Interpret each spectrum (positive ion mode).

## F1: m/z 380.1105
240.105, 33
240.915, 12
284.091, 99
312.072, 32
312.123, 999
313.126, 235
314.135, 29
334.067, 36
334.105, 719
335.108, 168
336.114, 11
C19H19NNaO6+; most likely C19H19NO6 as [M+Na]+. No structure assigned. This ion alone may not settle the call. Elutes at 239 s.
Peak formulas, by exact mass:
  334.105 C18H17NNaO4+ (loss of CH2O2)

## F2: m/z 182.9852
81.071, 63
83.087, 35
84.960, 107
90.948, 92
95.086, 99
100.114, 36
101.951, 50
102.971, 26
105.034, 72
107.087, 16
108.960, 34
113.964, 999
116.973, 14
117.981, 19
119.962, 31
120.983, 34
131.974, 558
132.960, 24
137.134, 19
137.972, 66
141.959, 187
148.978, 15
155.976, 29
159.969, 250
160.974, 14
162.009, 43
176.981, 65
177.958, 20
Reads as inorganic or metal-containing ion. Elutes at 239 s.

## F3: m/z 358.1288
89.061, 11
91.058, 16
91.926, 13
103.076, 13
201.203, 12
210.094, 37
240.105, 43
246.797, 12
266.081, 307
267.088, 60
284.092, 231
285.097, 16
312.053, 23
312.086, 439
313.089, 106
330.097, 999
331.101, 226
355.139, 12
C19H20NO6+; most likely C19H19NO6 as [M+H]+. No structure assigned. Elutes at 239 s.
Candidates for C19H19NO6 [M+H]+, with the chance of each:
  0.10 CCOC(=O)c1cn2c(cc1=O)-c1cc3c(cc1CC2)OCC(O)CO3
  0.90 none of these
Peak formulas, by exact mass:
  266.081 C16H12NO3+ (loss of C3H8O3)
  267.088 C13H15O6+ (loss of C6H5N)
  284.092 C16H14NO4+ (loss of C3H6O2)
  312.086 C17H14NO5+ (loss of C2H6O)
  330.097 C17H16NO6+ (loss of C2H4)

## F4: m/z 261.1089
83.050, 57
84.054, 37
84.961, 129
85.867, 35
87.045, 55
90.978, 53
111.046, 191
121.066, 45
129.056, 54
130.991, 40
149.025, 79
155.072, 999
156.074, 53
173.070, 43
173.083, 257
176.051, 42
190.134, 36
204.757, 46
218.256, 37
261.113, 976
Fragments with one fitting formula: 87.045 C4H7O2+, 83.050 C5H7O+. Elutes at 237 s.

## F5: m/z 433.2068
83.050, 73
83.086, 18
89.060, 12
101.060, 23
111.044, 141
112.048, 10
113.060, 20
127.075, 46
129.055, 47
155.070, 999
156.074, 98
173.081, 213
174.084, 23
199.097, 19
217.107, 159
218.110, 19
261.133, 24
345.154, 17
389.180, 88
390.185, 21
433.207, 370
[M+H]+ of C20H32O10; best candidate, uncertain: 1,4,7,14,17,20-hexaoxacyclohexacosane-8,13,21,26-tetrone, O=C1CCCCC(=O)OCCOCCOC(=O)CCCCC(=O)OCCOCCO1. Class: Carboxylic acids and derivatives. Elutes at 241 s.
Candidates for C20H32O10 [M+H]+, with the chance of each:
  0.67 1,4,7,14,17,20-hexaoxacyclohexacosane-8,13,21,26-tetrone, O=C1CCCCC(=O)OCCOCCOC(=O)CCCCC(=O)OCCOCCO1
  0.33 none of these
Peak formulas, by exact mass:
  83.050 C5H7O+
  111.044 C6H7O2+
  127.075 C7H11O2+
  129.055 C6H9O3+
  155.070 C8H11O3+
  173.081 C8H13O4+
  217.107 C10H17O5+
  389.180 C18H29O9+ (loss of C2H4O)
  433.207 C20H33O10+ (precursor)

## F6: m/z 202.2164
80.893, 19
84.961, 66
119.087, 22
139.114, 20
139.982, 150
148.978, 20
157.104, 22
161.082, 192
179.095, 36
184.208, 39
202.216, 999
Tentative composition C12H28NO+. Elutes at 242 s.

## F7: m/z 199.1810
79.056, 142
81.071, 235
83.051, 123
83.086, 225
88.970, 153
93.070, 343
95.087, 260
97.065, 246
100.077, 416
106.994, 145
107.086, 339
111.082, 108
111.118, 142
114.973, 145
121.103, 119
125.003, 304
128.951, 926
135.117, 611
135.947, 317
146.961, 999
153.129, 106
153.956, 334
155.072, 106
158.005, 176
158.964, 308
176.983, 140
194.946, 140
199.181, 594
Tentative composition C11H23N2O+. The call may need more than this one scan. Some main peaks are unassigned, so the spectrum may be mixed. Elutes at 236 s.

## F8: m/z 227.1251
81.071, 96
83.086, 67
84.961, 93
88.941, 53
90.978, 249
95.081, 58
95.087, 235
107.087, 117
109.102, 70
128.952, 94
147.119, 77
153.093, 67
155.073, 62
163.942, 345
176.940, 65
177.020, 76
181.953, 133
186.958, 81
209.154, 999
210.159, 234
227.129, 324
Reads as inorganic or metal-containing ion. A better scan would help confirm this. Elutes at 235 s.

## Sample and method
Acquired on: Q Exactive
Study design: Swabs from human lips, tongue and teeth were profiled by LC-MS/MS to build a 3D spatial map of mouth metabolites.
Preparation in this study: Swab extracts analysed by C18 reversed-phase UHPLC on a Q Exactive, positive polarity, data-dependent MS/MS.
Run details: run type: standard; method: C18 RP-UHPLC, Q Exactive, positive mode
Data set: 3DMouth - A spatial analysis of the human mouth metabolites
Keywords: Human, Swab, Mouth, Teeth
MassIVE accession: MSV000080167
